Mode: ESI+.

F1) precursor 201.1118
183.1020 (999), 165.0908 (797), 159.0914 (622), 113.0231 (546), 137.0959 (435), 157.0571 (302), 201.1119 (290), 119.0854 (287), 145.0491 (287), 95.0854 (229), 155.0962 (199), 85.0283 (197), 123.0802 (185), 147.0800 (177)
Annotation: Neutral losses: H2O to 183.1020, 2 H2O to 165.0908, C4H8 to 145.0491, CH2O2 + H2O to 137.0959. By mass alone: 159.0914 C10H11N2+, 145.0491 C6H9O4+, 137.0959 C9H13O+, 123.0802 C8H11O+, 113.0231 C5H5O3+, 95.0854 C7H11+, 85.0283 C4H5O2+. Elutes at 3.1 min.

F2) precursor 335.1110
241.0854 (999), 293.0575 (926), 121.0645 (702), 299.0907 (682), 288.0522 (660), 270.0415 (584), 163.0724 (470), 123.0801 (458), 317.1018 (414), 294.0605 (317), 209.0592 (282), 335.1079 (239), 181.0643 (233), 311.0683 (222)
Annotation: Neutral losses: H2O to 317.1018, 2 H2O to 299.0907. Likely formula C17H18O7 ([M+H]+, ion C17H19O7+). This scan alone may not settle the call. Elutes at 3.3 min.

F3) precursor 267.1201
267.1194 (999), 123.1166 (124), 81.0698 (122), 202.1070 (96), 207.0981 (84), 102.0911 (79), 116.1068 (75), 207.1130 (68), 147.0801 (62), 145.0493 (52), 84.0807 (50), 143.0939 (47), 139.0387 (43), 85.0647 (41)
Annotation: Neutral losses: C2H4O2 to 207.0981. By mass alone: 145.0493 C6H9O4+, 123.1166 C9H15+, 116.1068 C6H14NO+, 102.0911 C5H12NO+, 85.0647 C5H9O+, 84.0807 C5H10N+, 81.0698 C6H9+. Elutes at 3.3 min.

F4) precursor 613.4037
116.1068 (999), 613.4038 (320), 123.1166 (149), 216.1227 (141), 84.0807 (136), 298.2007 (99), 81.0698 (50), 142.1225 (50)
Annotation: Ion formula probably C32H57N2O9+. Elutes at 3.2 min.

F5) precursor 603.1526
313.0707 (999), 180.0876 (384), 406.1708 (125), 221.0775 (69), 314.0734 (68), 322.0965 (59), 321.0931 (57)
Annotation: Likely formula C12H18O6S ([2M+Na]+, ion C24H36NaO12S2+). This ion alone may not settle the call. Elutes at 3.2 min.

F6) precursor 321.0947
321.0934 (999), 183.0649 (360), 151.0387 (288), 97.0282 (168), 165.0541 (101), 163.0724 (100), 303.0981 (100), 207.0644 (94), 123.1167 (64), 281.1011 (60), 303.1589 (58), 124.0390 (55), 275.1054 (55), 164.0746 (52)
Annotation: By mass alone: 124.0390 C6H6NO2+, 123.1167 C9H15+, 97.0282 C5H5O2+. Elutes at 3.3 min.

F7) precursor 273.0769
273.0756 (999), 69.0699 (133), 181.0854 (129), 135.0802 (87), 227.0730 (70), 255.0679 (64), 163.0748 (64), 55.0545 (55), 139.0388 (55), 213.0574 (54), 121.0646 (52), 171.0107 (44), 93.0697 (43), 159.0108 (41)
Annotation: By mass alone: 139.0388 C7H7O3+, 135.0802 C9H11O+, 121.0646 C8H9O+, 93.0697 C7H9+, 69.0699 C5H9+, 55.0545 C4H7+. Elutes at 3.2 min.

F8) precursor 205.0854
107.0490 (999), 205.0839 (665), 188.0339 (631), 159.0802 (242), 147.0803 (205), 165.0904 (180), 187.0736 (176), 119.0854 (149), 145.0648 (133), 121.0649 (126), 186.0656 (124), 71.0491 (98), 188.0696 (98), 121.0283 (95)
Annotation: Neutral losses: CH2O2 to 159.0802, C2H4O2 to 145.0648, C3H2O3 to 119.0854. By mass alone: 121.0649 C8H9O+, 119.0854 C9H11+, 107.0490 C7H7O+, 71.0491 C4H7O+. Elutes at 3.1 min.

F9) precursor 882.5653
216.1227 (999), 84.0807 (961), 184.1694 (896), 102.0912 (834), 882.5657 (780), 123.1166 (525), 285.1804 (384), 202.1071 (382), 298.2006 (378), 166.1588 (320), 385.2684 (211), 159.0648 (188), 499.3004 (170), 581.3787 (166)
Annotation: By mass alone: 166.1588 C11H20N+, 159.0648 C7H11O4+, 123.1166 C9H15+, 102.0912 C5H12NO+, 84.0807 C5H10N+. Elutes at 3.1 min.

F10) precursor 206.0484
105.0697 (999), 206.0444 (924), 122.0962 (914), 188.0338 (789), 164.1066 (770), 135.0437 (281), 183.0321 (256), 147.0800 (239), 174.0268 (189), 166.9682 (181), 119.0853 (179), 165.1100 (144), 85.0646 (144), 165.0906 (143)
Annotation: By mass alone: 85.0646 C5H9O+. Elutes at 3.2 min.

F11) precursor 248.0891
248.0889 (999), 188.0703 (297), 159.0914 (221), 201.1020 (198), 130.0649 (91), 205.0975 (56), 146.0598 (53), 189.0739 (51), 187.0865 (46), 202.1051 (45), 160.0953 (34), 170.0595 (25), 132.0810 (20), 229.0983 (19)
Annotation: Ion formula probably C11H15NNaO4+. This scan alone may not settle the call. Elutes at 3.1 min.

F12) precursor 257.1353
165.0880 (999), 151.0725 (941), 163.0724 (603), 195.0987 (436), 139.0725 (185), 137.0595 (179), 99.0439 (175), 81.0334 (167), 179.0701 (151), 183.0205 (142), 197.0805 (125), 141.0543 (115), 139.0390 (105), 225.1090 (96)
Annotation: Formula candidates: C11H22NaO5+ (87% of fragment height). Elutes at 3.1 min.

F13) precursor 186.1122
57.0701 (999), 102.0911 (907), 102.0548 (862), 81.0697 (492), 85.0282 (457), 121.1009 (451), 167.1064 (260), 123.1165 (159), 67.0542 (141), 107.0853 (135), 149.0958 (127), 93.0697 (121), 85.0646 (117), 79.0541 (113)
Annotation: Neutral losses: C5H7NO3 to 57.0701. Likely formula C9H15NO3 ([M+H]+, ion C9H16NO3+). Elutes at 3.3 min.
Ranked candidates for C9H15NO3 [M+H]+: CC(=O)CC(=O)NC(=O)CC(C)C (in silico) (7%); 2-methyl-N-(3-oxobutanoyl)butanamide, CCC(C)C(=O)NC(=O)CC(C)=O (6%); N-(3-oxobutanoyl)pentanamide, CCCCC(=O)NC(=O)CC(C)=O (4%); none of these (83%)

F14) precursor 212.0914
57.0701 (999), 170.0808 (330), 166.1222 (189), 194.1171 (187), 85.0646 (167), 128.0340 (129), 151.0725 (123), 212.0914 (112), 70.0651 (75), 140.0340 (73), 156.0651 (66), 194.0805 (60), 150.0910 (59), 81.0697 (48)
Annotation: Neutral losses: C2H2O to 170.0808. Likely formula C10H13NO4 ([M+H]+, ion C10H14NO4+). Elutes at 3.1 min.

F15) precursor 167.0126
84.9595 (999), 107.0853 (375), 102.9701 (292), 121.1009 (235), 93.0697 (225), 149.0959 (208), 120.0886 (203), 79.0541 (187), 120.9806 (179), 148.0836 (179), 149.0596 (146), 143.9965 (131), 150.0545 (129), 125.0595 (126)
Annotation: Reads as inorganic or metal-containing ion. This scan alone may not settle the call. Elutes at 3.2 min.

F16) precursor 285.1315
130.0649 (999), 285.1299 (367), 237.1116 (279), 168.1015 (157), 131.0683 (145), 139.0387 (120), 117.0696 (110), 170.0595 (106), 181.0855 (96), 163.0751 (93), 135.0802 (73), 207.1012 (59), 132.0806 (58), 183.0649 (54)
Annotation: Ion formula probably C14H21O6+. This scan alone may not settle the call. Some main peaks are unassigned, so the spectrum may be mixed. Elutes at 3.3 min.

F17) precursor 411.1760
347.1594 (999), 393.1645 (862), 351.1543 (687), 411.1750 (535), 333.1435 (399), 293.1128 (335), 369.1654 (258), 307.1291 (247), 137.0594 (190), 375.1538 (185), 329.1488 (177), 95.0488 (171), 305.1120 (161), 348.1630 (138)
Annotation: Neutral losses: H2O to 393.1645, C2H2O to 369.1654, C2H4O2 to 351.1543, CH2O2 + H2O to 347.1594. By mass alone: 95.0488 C6H7O+. Formula candidates: C19H27N2O8+ (89% of fragment height). The first would be C19H26N2O8 as [M+H]+. Elutes at 3.3 min.

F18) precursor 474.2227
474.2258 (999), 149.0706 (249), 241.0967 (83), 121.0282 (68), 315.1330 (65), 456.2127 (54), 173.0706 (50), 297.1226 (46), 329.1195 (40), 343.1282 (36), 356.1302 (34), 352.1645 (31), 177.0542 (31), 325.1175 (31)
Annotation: Neutral losses: H2O to 456.2127. Formula candidates: C24H32N3O7+ (87% of fragment height). The first would be C24H31N3O7 as [M+H]+. Elutes at 3.2 min.

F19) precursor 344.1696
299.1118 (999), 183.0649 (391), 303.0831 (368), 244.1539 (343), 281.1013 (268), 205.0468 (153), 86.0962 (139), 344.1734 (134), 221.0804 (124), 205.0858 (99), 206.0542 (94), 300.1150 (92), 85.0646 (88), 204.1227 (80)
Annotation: Neutral losses: C2H7N to 299.1118. Ion formula probably C16H26NO7+. This ion alone may not settle the call. Elutes at 3.2 min.

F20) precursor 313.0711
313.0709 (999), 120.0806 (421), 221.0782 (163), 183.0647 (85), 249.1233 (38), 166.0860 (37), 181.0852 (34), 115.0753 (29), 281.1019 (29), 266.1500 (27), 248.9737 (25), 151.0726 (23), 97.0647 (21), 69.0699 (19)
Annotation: By mass alone: 120.0806 C8H10N+, 115.0753 C6H11O2+, 97.0647 C6H9O+. Elutes at 3.2 min.

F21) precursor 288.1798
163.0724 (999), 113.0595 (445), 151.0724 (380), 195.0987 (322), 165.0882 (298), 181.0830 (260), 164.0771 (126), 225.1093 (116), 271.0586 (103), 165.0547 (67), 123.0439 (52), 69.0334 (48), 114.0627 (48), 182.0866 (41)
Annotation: Composition C14H26NO5+; not identified further. This scan alone may not settle the call. Some main peaks are unassigned, so the spectrum may be mixed. Elutes at 3.3 min.

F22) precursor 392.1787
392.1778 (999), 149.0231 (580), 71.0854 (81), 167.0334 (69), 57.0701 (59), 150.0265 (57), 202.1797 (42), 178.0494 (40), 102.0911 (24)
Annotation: Likely formula C17H27N3O6 ([M+Na]+, ion C17H27N3NaO6+). This ion alone may not settle the call. Elutes at 3.2 min.

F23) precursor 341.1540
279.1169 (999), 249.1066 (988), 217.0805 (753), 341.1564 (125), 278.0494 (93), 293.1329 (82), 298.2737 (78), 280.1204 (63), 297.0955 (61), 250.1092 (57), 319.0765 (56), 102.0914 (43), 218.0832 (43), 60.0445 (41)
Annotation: Likely formula C11H22N6O5 ([M+Na]+, ion C11H22N6NaO5+). Elutes at 3.3 min.
Ranked candidates for C11H22N6O5 [M+Na]+: COCNc1nc(N(CO)COC)nc(N(CO)COC)n1 (20%); COCN(CO)c1nc(NCO)nc(N(COC)COC)n1 (17%); none of these (63%)

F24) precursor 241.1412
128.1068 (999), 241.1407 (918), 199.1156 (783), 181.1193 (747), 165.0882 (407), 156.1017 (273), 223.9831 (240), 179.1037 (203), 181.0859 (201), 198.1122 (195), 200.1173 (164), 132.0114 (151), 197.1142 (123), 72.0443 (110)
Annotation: Neutral losses: C2H4O2 to 181.1193. Elutes at 3.1 min.

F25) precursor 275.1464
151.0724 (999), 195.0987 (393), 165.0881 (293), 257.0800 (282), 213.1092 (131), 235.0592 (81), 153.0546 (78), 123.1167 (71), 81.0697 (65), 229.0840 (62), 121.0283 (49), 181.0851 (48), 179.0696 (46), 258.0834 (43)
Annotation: By mass alone: 123.1167 C9H15+, 81.0697 C6H9+. Elutes at 3.1 min.

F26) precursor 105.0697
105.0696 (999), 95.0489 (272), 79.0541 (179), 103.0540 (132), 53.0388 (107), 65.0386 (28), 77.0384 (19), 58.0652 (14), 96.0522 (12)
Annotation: Composition C8H9+; not identified further. Elutes at 3.2 min.

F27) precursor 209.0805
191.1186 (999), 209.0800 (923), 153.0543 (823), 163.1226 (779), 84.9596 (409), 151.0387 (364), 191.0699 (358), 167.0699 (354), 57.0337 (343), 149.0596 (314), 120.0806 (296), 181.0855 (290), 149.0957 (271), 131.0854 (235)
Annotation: Neutral losses: H2O to 191.0699, CO to 181.0855, C2H2O to 167.0699, C2H4O2 to 149.0596. By mass alone: 153.0543 C8H9O3+, 149.0957 C10H13O+, 131.0854 C10H11+, 57.0337 C3H5O+. Elutes at 3.1 min.

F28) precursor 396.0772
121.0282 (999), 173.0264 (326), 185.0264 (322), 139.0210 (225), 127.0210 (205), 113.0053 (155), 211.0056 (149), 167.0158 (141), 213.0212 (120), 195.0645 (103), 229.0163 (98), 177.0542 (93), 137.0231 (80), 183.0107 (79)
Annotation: Reads as calcium adduct ion (CaC16H22NO6S+). Elutes at 3.1 min.

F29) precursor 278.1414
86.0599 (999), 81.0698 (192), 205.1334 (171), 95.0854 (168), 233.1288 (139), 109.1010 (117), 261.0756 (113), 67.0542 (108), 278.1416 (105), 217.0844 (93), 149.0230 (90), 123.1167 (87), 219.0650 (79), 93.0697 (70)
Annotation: By mass alone: 123.1167 C9H15+, 109.1010 C8H13+, 95.0854 C7H11+, 93.0697 C7H9+, 86.0599 C4H8NO+, 81.0698 C6H9+, 67.0542 C5H7+. Formula candidates: C12H24NO4S+ (61% of fragment height). Elutes at 3.3 min.

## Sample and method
Species: Alternaria
Acquired on: Q Exactive
Method: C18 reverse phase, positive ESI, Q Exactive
Time: 3 weeks
Extract: ethyl acetate
Material: fungal culture extract
Data set: Chemical and Genetic Fungal Diversity
MassIVE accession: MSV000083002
